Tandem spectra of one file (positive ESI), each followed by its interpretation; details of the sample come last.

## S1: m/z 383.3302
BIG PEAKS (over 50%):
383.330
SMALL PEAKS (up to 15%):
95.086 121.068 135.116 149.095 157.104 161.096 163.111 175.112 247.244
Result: Composition C27H43O+; not identified further. This scan alone may not settle the call. Retention 9.0 min.
Peak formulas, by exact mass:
95.086 C7H11+
135.116 C10H15+
149.095 C10H13O+
161.096 C11H13O+
163.111 C11H15O+
175.112 C12H15O+
383.330 C27H43O+ precursor
Structure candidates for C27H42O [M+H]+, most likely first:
0.30 CC(C)CCCC(C)C1CCC2C3=CC=C4CC(=O)CCC4(C)C3CCC21C
0.10 7-dehydrodesmosterol, CC(C)=CCCC(C)C1CCC2C3=CC=C4CC(O)CCC4(C)C3CCC21C
0.03 3,5-cholestadien-7-one, CC(C)CCCC(C)C1CCC2C3C(=O)C=C4C=CCCC4(C)C3CCC12C
0.57 none of these

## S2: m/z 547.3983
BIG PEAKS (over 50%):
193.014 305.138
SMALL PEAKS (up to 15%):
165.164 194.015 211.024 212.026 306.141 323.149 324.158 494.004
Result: Ion C33H55O6+, likely [M+H]+ of C33H54O6; structure open. Retention 9.3 min.
Peak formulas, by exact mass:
193.014 C9H5O5+
211.024 C9H7O6+
305.138 C17H21O5+
323.149 C17H23O6+
Structure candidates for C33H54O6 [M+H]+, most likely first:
0.27 Tris(2-ethylhexyl)trimellitate, CCCCC(CC)COC(=O)c1ccc(C(=O)OCC(CC)CCCC)c(C(=O)OCC(CC)CCCC)c1
0.19 trioctyl benzene-1,2,4-tricarboxylate, CCCCCCCCOC(=O)c1ccc(C(=O)OCCCCCCCC)c(C(=O)OCCCCCCCC)c1
0.05 tris(6-methylheptyl) benzene-1,2,4-tricarboxylate, CC(C)CCCCCOC(=O)c1ccc(C(=O)OCCCCCC(C)C)c(C(=O)OCCCCCC(C)C)c1
0.04 trioctan-2-yl benzene-1,2,4-tricarboxylate, CCCCCCC(C)OC(=O)c1ccc(C(=O)OC(C)CCCCCC)c(C(=O)OC(C)CCCCCC)c1
0.45 none of these

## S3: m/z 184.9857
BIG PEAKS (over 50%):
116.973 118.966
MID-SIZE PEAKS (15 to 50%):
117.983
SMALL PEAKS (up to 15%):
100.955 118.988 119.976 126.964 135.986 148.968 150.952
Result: Reads as inorganic or metal-containing ion. Retention 10.5 min.

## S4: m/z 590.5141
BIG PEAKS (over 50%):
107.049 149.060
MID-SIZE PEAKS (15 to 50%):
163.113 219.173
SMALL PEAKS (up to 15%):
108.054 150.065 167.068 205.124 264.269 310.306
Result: Ranked ion formulas (unconfirmed): C37H68NO4+ (40% of fragment height). Assuming C37H68NO4+: main product ions: 219.173 C15H23O+, 149.060 C9H9O2+, 107.049 C7H7O+. Retention 10.0 min.

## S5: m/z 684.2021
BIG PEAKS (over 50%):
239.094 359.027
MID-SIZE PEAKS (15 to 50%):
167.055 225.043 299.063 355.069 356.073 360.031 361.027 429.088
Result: Reads as siloxane background ion. Retention 10.2 min.

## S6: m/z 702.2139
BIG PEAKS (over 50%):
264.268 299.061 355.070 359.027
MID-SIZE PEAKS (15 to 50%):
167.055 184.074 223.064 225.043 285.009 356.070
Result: Reads as siloxane background ion. Retention 8.5 min.

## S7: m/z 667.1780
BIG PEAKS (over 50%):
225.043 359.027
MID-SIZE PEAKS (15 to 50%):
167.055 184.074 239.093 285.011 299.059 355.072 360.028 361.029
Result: Reads as siloxane background ion. Retention 8.5 min.

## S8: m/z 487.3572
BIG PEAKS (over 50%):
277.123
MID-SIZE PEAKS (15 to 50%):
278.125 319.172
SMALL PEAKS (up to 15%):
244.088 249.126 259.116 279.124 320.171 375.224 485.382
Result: Ranked ion formulas (unconfirmed): C34H47O2+ (38% of fragment height). Retention 8.6 min.

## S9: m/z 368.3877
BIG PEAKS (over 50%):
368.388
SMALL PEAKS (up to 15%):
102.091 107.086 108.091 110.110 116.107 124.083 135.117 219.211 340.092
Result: Low-mass fragments fit 135.117 C10H15+, 116.107 C6H14NO+, 102.091 C5H12NO+. Ranked ion formulas (unconfirmed): C24H50NO+ (42% of fragment height). Retention 9.3 min.

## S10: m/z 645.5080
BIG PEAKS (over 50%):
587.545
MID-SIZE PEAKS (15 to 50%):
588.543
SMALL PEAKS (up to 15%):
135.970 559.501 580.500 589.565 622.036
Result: Reads as inorganic or metal-containing ion. This scan alone may not settle the call. Retention 10.6 min.

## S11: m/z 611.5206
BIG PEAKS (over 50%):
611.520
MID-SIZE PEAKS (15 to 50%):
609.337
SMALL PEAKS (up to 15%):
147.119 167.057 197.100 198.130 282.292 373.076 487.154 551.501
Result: Reads as siloxane background ion. This scan alone may not settle the call. Retention 9.6 min.

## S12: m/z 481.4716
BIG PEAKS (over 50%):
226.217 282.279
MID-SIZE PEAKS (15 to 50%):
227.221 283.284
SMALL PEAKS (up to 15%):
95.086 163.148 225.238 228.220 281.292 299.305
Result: Ion C30H61N2O2+, likely [M+H]+ of C30H60N2O2; structure open. Retention 8.7 min.

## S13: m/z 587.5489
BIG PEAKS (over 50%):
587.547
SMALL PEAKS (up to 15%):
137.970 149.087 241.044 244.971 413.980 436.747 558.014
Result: Reads as inorganic or metal-containing ion. Retention 11.1 min.

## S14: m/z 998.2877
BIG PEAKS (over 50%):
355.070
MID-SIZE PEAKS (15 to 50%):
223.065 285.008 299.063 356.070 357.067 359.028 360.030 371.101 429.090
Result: Reads as siloxane background ion. Retention 10.1 min.

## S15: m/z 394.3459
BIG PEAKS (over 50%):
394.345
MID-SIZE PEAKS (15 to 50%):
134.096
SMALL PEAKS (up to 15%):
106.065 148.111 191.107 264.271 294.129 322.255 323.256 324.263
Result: [M+H]+ of C28H43N; best candidate, uncertain: DODPA, CC(C)(C)CC(C)(C)c1ccc(Nc2ccc(C(C)(C)CC(C)(C)C)cc2)cc1. Class: Benzene and substituted derivatives. This scan alone may not settle the call. Retention 8.7 min.
Peak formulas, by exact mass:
106.065 C7H8N+
134.096 C9H12N+
394.345 C28H44N+ precursor
Structure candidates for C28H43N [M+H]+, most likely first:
0.53 DODPA, CC(C)(C)CC(C)(C)c1ccc(Nc2ccc(C(C)(C)CC(C)(C)C)cc2)cc1
0.04 CCC(C)(C)C(C)(C)c1ccc(Nc2ccc(C(C)(C)C(C)(C)CC)cc2)cc1
0.03 CCCCCC(C)(C)c1ccc(Nc2ccc(C(C)(C)CCCCC)cc2)cc1
0.40 none of these

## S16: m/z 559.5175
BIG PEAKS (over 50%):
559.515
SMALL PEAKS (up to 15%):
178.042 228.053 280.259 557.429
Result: Composition C34H68N2NaO2+; not identified further. This ion alone may not settle the call. Retention 10.4 min.

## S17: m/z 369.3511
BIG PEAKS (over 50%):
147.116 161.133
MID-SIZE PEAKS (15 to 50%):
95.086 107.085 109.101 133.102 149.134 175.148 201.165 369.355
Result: [M+H-2H2O]+ of C27H48O2; a weak lead is 5beta-cholestane-3alpha,7alpha-diol, CC(C)CCCC(C)C1CCC2C3C(O)CC4CC(O)CCC4(C)C3CCC12C or something close to it. Retention 9.2 min.
Peak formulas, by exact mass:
95.086 C7H11+
107.085 C8H11+
109.101 C8H13+
133.102 C10H13+
147.116 C11H15+
161.133 C12H17+
175.148 C13H19+
369.355 C27H45+ precursor
Structure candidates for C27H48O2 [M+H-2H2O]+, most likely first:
0.13 5-beta-cholestan-3-beta,6-beta-diol, CC(C)CCCC(C)C1CCC2C3CC(O)C4CC(O)CCC4(C)C3CCC12C
0.06 CC(C)CCCC(C)C1CCC2C3CCC4CC(O)CC(O)C4(C)C3CCC12C
0.05 5beta-cholestane-3alpha,7alpha-diol, CC(C)CCCC(C)C1CCC2C3C(O)CC4CC(O)CCC4(C)C3CCC12C
0.05 5alpha-Hydroxycholesterol, CC(C)CCCC(C)C1CCC2C3CCC4(O)CC(O)CCC4(C)C3CCC12C
0.71 none of these

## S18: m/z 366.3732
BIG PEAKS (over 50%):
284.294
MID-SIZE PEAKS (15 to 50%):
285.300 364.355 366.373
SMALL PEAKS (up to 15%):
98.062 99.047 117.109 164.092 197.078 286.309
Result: [M+H]+ of C24H47NO; a weak lead is N-cyclohexyloctadecanamide, CCCCCCCCCCCCCCCCCC(=O)NC1CCCCC1 or something close to it. Retention 8.5 min.
Peak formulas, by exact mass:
284.294 C18H38NO+
286.309 C18H40NO+
366.373 C24H48NO+ precursor
Structure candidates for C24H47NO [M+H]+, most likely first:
0.64 N-cyclohexyloctadecanamide, CCCCCCCCCCCCCCCCCC(=O)NC1CCCCC1
0.36 none of these

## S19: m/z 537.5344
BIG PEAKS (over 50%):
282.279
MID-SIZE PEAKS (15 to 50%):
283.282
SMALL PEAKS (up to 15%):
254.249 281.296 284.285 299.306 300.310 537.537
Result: [M+H]+ of C34H68N2O2; a weak lead is N-[2-(hexadecanoylamino)ethyl]hexadecanamide, CCCCCCCCCCCCCCCC(=O)NCCNC(=O)CCCCCCCCCCCCCCC or something close to it. Class: Fatty Acyls. Retention 9.8 min.
Peak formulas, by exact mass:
281.296 C18H37N2+
282.279 C18H36NO+
299.306 C18H39N2O+
537.537 C34H69N2O2+ precursor
Structure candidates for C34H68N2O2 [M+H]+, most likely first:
0.52 N-[2-(hexadecanoylamino)ethyl]hexadecanamide, CCCCCCCCCCCCCCCC(=O)NCCNC(=O)CCCCCCCCCCCCCCC
0.48 none of these

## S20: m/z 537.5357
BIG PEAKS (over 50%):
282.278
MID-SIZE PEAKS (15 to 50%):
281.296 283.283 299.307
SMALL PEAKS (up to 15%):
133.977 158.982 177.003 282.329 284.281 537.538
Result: [M+H]+ of C34H68N2O2; a weak lead is N-[2-(hexadecanoylamino)ethyl]hexadecanamide, CCCCCCCCCCCCCCCC(=O)NCCNC(=O)CCCCCCCCCCCCCCC or something close to it. Class: Fatty Acyls. Retention 10.3 min.
Peak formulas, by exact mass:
281.296 C18H37N2+
282.278 C18H36NO+
537.538 C34H69N2O2+ precursor
Structure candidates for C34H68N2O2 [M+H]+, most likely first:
0.39 N-[2-(hexadecanoylamino)ethyl]hexadecanamide, CCCCCCCCCCCCCCCC(=O)NCCNC(=O)CCCCCCCCCCCCCCC
0.61 none of these

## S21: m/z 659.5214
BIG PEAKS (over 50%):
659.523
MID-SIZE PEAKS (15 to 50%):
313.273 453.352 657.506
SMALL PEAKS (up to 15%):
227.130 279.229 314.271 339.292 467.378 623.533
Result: Best ion formula, uncertain: C39H72NaO6+. This scan alone may not settle the call. Retention 9.1 min.

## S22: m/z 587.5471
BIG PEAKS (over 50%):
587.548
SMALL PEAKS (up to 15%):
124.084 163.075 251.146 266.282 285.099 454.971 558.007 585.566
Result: Composition C36H72N2NaO2+; not identified further. This ion alone may not settle the call. Retention 10.6 min.

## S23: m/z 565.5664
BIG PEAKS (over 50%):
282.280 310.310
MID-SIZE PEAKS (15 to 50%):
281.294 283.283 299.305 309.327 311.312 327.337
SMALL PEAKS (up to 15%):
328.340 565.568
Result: [M+H]+ of C36H72N2O2; probably N-[2-(hexadecanoylamino)ethyl]octadecanamide, CCCCCCCCCCCCCCCCCC(=O)NCCNC(=O)CCCCCCCCCCCCCCC or a near isomer. Retention 10.6 min.
Peak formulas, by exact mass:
281.294 C18H37N2+
282.280 C18H36NO+
299.305 C18H39N2O+
309.327 C20H41N2+
310.310 C20H40NO+
327.337 C20H43N2O+
565.568 C36H73N2O2+ precursor
Structure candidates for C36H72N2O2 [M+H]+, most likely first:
0.73 N-[2-(hexadecanoylamino)ethyl]octadecanamide, CCCCCCCCCCCCCCCCCC(=O)NCCNC(=O)CCCCCCCCCCCCCCC
0.27 none of these

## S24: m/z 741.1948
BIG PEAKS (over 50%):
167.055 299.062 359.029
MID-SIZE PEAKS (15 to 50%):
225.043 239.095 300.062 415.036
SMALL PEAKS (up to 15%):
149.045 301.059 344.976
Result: Reads as siloxane background ion. Retention 8.9 min.

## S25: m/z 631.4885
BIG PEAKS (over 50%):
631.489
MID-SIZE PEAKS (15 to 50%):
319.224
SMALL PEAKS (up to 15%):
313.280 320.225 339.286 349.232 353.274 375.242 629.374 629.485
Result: Best ion formula, uncertain: C37H68NaO6+. This scan alone may not settle the call. Retention 9.2 min.

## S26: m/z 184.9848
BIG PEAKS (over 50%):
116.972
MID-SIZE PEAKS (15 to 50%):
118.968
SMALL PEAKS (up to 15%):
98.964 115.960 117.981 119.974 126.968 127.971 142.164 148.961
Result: Reads as inorganic or metal-containing ion. Retention 11.3 min.

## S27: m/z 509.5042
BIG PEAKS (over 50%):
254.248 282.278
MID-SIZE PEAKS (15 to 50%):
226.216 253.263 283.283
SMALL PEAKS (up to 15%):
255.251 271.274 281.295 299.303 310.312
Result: [M+H]+ of C32H64N2O2; a weak lead is N-[2-(tetradecanoylamino)ethyl]hexadecanamide, CCCCCCCCCCCCCCCC(=O)NCCNC(=O)CCCCCCCCCCCCC or something close to it. Class: Fatty Acyls. Retention 9.2 min.
Peak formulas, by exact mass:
226.216 C14H28NO+
253.263 C16H33N2+
254.248 C16H32NO+
271.274 C16H35N2O+
281.295 C18H37N2+
282.278 C18H36NO+
Structure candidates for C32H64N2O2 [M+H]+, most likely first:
0.50 N-[2-(tetradecanoylamino)ethyl]hexadecanamide, CCCCCCCCCCCCCCCC(=O)NCCNC(=O)CCCCCCCCCCCCC
0.50 none of these

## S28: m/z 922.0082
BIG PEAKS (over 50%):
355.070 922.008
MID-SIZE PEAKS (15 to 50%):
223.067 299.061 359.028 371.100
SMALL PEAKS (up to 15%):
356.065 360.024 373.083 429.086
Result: Reads as siloxane background ion. Retention 9.7 min.

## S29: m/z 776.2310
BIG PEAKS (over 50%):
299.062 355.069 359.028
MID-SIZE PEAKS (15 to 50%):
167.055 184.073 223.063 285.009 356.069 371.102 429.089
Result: Reads as siloxane background ion. Retention 8.9 min.

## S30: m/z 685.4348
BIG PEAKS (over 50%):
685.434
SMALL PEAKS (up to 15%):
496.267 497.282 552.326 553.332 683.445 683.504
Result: Best ion formula, uncertain: C42H63NaO4P+. This ion alone may not settle the call. Retention 9.7 min.

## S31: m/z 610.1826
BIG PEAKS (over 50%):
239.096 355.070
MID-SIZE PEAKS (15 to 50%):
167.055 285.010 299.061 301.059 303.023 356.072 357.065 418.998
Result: Reads as siloxane background ion. This scan alone may not settle the call. Retention 9.7 min.

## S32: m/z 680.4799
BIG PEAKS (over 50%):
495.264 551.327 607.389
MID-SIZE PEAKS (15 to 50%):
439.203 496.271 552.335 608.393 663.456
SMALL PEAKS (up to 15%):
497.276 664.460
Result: [M+NH4]+ of C42H63O4P, probably Tris(2,4-di-tert-butylphenyl)phosphate, CC(C)(C)c1ccc(OP(=O)(Oc2ccc(C(C)(C)C)cc2C(C)(C)C)Oc2ccc(C(C)(C)C)cc2C(C)(C)C)c(C(C)(C)C)c1. Retention 9.7 min.
Peak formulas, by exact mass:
439.203 C26H32O4P+
495.264 C30H40O4P+
551.327 C34H48O4P+
552.335 C34H49O4P+•
607.389 C38H56O4P+
663.456 C42H64O4P+
Structure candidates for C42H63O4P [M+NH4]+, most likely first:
0.80 Tris(2,4-di-tert-butylphenyl)phosphate, CC(C)(C)c1ccc(OP(=O)(Oc2ccc(C(C)(C)C)cc2C(C)(C)C)Oc2ccc(C(C)(C)C)cc2C(C)(C)C)c(C(C)(C)C)c1
0.20 none of these

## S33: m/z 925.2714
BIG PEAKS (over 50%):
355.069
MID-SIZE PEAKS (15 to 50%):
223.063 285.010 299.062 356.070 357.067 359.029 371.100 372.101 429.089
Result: Reads as siloxane background ion. Retention 9.6 min.

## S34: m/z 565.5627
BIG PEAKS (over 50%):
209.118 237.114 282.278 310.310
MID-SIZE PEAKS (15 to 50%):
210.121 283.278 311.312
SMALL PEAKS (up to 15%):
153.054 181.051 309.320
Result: Composition C36H73N2O2+; not identified further. Retention 9.6 min.

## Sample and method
Listed for the study as a whole: Alouatta sara, Amazona leucocephala, apteryx mantelli, Arapaima gigas
Mass spectrometer: maXis
Sample: extract: methanol (100%); method: positive ESI, C18, maXis qTOF; order: suliformes; material: gall bladder
Dataset: BileAcid - AnimalExtracts 88 positive
MassIVE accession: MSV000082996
